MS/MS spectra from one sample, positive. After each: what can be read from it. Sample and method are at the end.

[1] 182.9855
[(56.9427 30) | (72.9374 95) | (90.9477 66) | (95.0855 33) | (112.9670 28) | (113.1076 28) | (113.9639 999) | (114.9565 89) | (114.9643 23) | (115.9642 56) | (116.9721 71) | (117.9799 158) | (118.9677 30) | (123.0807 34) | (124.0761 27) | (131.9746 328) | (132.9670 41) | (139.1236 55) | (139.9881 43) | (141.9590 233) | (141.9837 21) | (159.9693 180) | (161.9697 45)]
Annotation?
Likely inorganic or metal-containing ion. Eluted at 6.1 min.

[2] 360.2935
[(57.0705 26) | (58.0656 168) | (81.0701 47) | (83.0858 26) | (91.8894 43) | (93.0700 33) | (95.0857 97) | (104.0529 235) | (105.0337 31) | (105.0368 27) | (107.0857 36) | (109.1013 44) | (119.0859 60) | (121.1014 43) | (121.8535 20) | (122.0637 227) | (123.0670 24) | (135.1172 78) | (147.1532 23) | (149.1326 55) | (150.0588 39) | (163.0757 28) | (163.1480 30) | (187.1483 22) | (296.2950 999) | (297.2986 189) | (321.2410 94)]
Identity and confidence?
Likely formula C20H41NO2S ([M+H]+, ion C20H42NO2S+). This scan alone may not settle the call. Eluted at 6.1 min.
Peak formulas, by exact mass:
- 296.2950: C19H38NO+
- 149.1326: C11H17+
- 135.1172: C10H15+
- 122.0637: C4H12NOS+
- 121.1014: C9H13+
- 119.0859: C9H11+
- 109.1013: C8H13+
- 104.0529: C4H10NS+
- 95.0857: C7H11+
- 81.0701: C6H9+
- 58.0656: C3H8N+

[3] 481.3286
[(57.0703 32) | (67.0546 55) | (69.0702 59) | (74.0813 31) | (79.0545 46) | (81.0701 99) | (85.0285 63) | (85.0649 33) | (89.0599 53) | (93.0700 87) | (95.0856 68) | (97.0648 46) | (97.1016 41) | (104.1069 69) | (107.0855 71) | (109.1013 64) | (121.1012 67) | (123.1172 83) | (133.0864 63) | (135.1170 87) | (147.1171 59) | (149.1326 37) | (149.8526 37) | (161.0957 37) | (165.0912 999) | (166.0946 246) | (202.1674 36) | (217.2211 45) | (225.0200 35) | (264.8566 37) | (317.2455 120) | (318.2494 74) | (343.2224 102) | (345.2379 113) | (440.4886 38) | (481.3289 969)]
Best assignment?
Tentative composition C29H46NaO4+. Eluted at 6.1 min.
Peak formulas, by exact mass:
- 481.3289: C29H46NaO4+ (precursor)
- 317.2455: C19H34NaO2+
- 165.0912: C10H13O2+
- 147.1171: C11H15+
- 135.1170: C10H15+
- 123.1172: C9H15+
- 121.1012: C9H13+
- 109.1013: C8H13+
- 107.0855: C8H11+
- 97.1016: C7H13+
- 97.0648: C6H9O+
- 95.0856: C7H11+
- 93.0700: C7H9+
- 85.0285: C4H5O2+
- 81.0701: C6H9+
- 79.0545: C6H7+
- 69.0702: C5H9+
- 67.0546: C5H7+

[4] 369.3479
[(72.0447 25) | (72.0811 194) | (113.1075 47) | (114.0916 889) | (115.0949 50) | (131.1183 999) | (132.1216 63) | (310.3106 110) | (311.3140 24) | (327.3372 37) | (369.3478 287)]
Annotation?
Tentatively CCCCCCCCCCCCCCCC(=O)NCCCCNC(C)=O or a related isomer (C22H44N2O2, [M+H]+). The candidate was generated in silico. Class: Carboximidic acids and derivatives. Eluted at 6.1 min.
Structure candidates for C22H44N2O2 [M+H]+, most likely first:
- CCCCCCCCCCCCCCCC(=O)NCCCCNC(C)=O (in silico): 79%
- something else: 21%
Peak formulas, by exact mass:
- 369.3478: C22H45N2O2+ (precursor)
- 310.3106: C20H40NO+
- 131.1183: C6H15N2O+
- 114.0916: C6H12NO+
- 113.1075: C6H13N2+
- 72.0811: C4H10N+

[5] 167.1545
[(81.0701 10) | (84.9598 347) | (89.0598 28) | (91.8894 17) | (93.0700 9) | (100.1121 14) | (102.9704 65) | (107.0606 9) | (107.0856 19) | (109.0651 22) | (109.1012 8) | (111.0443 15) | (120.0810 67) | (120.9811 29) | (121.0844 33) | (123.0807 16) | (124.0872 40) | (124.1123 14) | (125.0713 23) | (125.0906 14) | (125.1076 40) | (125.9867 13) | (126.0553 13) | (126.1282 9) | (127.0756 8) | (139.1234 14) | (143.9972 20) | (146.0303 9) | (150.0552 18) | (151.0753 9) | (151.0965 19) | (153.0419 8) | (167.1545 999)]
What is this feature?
Tentative composition C10H19N2+. The call may need more than this one scan. Eluted at 6.1 min.

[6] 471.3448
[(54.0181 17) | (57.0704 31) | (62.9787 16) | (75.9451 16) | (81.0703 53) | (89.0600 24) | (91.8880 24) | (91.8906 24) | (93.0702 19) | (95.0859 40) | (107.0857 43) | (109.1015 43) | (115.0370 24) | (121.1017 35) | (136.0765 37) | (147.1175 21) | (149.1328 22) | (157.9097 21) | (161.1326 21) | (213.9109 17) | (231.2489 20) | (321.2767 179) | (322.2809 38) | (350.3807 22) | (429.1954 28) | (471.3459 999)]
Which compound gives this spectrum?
Tentative composition C28H48NaO4+. Eluted at 6.1 min.
Peak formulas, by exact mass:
- 471.3459: C28H48NaO4+ (precursor)
- 321.2767: C19H38NaO2+
- 161.1326: C12H17+
- 149.1328: C11H17+
- 147.1175: C11H15+
- 121.1017: C9H13+
- 115.0370: C3H8NaO3+
- 109.1015: C8H13+
- 107.0857: C8H11+
- 95.0859: C7H11+
- 93.0702: C7H9+
- 81.0703: C6H9+
- 57.0704: C4H9+

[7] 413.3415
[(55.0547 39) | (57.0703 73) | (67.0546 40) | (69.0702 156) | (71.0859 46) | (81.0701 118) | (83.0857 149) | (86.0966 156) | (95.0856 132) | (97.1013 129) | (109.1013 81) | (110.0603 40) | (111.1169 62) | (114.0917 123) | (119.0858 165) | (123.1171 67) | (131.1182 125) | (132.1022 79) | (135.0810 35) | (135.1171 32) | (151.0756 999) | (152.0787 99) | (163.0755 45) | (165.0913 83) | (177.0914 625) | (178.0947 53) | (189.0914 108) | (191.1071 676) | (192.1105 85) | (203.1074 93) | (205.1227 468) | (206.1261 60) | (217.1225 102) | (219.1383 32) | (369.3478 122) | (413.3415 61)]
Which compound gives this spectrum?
Fragments with one fitting formula: 132.1022 C6H14NO2+, 131.1182 C6H15N2O+, 123.1171 C9H15+, 119.0858 C9H11+, 114.0917 C6H12NO+, 111.1169 C8H15+, 109.1013 C8H13+, 97.1013 C7H13+, 95.0856 C7H11+, 86.0966 C5H12N+, 83.0857 C6H11+, 81.0701 C6H9+, 69.0702 C5H9+, 57.0703 C4H9+. Possible markers: 86.0966 (leucine or isoleucine immonium). Eluted at 6.1 min.

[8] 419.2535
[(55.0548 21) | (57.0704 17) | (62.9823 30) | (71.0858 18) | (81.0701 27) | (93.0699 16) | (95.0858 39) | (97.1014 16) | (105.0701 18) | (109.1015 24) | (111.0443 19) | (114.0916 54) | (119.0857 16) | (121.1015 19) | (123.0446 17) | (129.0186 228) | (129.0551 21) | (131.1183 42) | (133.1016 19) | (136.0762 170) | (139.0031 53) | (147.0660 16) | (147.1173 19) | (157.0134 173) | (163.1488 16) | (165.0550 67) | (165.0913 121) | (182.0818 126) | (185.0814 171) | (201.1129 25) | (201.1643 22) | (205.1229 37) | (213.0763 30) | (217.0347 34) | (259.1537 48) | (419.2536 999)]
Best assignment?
Ranked ion formulas (unconfirmed): C23H35N2O5+ 0.31. Fragments with one fitting formula: 163.1488 C12H19+, 157.0134 C6H5O5+, 147.1173 C11H15+, 136.0762 C8H10NO+, 133.1016 C10H13+, 131.1183 C6H15N2O+, 129.0551 C6H9O3+, 129.0186 C5H5O4+, 123.0446 C7H7O2+, 121.1015 C9H13+, 119.0857 C9H11+, 114.0916 C6H12NO+, 111.0443 C6H7O2+, 109.1015 C8H13+, 105.0701 C8H9+, 97.1014 C7H13+, 95.0858 C7H11+, 93.0699 C7H9+, 81.0701 C6H9+, 71.0858 C5H11+, 57.0704 C4H9+, 55.0548 C4H7+. Possible markers: 136.0762 (tyrosine immonium). Eluted at 6.2 min.

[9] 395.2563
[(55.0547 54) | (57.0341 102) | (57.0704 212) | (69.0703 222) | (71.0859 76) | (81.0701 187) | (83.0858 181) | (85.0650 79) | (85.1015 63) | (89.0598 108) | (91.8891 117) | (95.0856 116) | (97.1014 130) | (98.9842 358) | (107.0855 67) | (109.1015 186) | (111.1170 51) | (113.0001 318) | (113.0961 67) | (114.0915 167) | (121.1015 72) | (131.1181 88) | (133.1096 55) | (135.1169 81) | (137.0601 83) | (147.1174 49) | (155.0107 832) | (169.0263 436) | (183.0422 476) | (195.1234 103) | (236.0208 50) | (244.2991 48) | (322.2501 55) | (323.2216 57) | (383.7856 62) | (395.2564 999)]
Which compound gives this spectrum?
Tentatively the lipid LPA O-16:1 (C19H39O6P, [M+H]+). Eluted at 6.2 min.
Peak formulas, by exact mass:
- 395.2564: C19H40O6P+ (precursor)
- 183.0422: C5H12O5P+
- 169.0263: C4H10O5P+
- 155.0107: C3H8O5P+
- 147.1174: C11H15+
- 137.0601: C8H9O2+
- 135.1169: C10H15+
- 121.1015: C9H13+
- 113.0961: C7H13O+
- 113.0001: CH6O4P+
- 111.1170: C8H15+
- 109.1015: C8H13+
- 107.0855: C8H11+
- 98.9842: H4O4P+
- 97.1014: C7H13+
- 95.0856: C7H11+
- 89.0598: C4H9O2+
- 85.1015: C6H13+
- 85.0650: C5H9O+
- 83.0858: C6H11+
- 81.0701: C6H9+
- 71.0859: C5H11+
- 69.0703: C5H9+
- 57.0704: C4H9+
- 57.0341: C3H5O+
- 55.0547: C4H7+

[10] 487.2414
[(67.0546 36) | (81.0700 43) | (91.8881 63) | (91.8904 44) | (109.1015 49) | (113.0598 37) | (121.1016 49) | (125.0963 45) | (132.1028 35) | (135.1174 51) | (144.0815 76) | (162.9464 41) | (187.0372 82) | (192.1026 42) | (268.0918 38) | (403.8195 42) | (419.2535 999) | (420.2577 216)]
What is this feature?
Ranked ion formulas (unconfirmed): C30H35N2O2S+ 0.29. Fragments with one fitting formula: 144.0815 C10H10N+, 135.1174 C10H15+. Eluted at 6.2 min.

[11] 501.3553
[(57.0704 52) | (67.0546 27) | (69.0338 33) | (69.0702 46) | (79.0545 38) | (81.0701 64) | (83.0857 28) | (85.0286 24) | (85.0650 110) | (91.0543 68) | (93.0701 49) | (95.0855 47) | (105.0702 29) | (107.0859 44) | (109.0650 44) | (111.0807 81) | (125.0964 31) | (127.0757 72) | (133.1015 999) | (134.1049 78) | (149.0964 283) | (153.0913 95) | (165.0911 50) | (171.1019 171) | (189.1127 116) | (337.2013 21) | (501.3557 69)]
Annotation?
Ranked ion formulas (unconfirmed): C26H49N2O7+ 0.09. Fragments with one fitting formula: 171.1019 C9H15O3+, 153.0913 C9H13O2+, 149.0964 C10H13O+, 133.1015 C10H13+, 127.0757 C7H11O2+, 111.0807 C7H11O+, 91.0543 C7H7+, 85.0650 C5H9O+, 81.0701 C6H9+, 57.0704 C4H9+. Eluted at 6.2 min.

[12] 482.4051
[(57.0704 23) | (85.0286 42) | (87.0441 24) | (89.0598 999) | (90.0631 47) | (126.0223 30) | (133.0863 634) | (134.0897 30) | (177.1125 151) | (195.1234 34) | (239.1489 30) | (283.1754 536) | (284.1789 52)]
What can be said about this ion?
Likely formula C25H52O7 ([M+NH4]+, ion C25H56NO7+). Class: Organooxygen compounds. Eluted at 6.3 min.
Structure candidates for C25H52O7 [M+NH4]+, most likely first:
- CCCCCCCCCCCCCOCCOCCOCCOCCOCCOCCO: 27%
- CCCCCCCCCCCC(C)OCCOCCOCCOCCOCCOCCO (in silico): 8%
- something else: 65%
Peak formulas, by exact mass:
- 283.1754: C12H27O7+
- 85.0286: C4H5O2+

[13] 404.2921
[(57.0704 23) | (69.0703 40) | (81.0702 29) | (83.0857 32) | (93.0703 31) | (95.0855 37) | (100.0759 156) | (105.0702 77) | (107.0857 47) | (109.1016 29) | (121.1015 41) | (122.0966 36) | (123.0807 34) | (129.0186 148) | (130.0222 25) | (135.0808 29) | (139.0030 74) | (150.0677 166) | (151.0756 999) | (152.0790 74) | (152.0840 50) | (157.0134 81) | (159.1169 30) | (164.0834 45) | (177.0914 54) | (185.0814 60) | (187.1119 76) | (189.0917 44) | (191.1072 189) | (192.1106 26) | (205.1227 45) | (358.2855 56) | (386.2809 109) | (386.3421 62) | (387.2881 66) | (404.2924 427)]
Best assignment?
Ranked ion formulas (unconfirmed): C21H43NO4P+ 0.30; C23H38N3O3+ 0.23. Neutral losses: H2O to 386.2809. Fragments with one fitting formula: 157.0134 C6H5O5+, 129.0186 C5H5O4+, 105.0702 C8H9+, 100.0759 C5H10NO+. Eluted at 6.3 min.

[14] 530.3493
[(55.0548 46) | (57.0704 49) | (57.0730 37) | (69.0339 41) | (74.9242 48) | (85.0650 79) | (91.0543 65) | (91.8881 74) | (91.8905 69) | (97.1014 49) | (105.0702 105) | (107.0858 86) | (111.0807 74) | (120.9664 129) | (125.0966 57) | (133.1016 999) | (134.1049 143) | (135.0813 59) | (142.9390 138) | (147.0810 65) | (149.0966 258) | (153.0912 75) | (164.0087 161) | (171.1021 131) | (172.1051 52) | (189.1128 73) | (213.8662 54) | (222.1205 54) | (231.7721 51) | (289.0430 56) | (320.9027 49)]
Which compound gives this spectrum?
Tentative composition C31H48NO6+. This scan alone may not settle the call. Eluted at 6.3 min.
Peak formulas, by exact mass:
- 189.1128: C9H17O4+
- 171.1021: C9H15O3+
- 153.0912: C9H13O2+
- 149.0966: C10H13O+
- 147.0810: C10H11O+
- 135.0813: C9H11O+
- 133.1016: C10H13+
- 125.0966: C8H13O+
- 111.0807: C7H11O+
- 107.0858: C8H11+
- 105.0702: C8H9+
- 97.1014: C7H13+
- 91.0543: C7H7+
- 85.0650: C5H9O+
- 69.0339: C4H5O+
- 57.0704: C4H9+
- 55.0548: C4H7+

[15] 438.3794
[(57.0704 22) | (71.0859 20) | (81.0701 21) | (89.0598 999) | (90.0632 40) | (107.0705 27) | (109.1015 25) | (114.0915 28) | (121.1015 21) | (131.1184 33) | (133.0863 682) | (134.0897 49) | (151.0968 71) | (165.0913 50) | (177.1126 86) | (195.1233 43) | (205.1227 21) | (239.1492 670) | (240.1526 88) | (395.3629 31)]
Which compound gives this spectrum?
Likely formula C23H48O6 ([M+NH4]+, ion C23H52NO6+). Class: Organooxygen compounds. Eluted at 6.3 min.
Structure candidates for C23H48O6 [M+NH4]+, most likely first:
- 2-[2-[2-[2-(2-tridecoxyethoxy)ethoxy]ethoxy]ethoxy]ethanol, CCCCCCCCCCCCCOCCOCCOCCOCCOCCO: 13%
- CCCCCCCCCCCC(C)OCCOCCOCCOCCOCCO (in silico): 8%
- CCCCCCCC(CCCCC)OCCOCCOCCOCCOCCO: 3%
- something else: 76%
Peak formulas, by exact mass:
- 239.1492: C10H23O6+
- 195.1233: C8H19O5+
- 165.0913: C10H13O2+
- 151.0968: C6H15O4+

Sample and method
Organism: Homo sapiens
MS platform: Q Exactive
Study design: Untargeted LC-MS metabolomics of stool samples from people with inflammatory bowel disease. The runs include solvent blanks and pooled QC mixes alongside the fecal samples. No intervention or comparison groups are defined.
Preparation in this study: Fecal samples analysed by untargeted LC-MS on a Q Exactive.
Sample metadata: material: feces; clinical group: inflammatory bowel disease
Project: IBD Stool Samples Metabolomics
MassIVE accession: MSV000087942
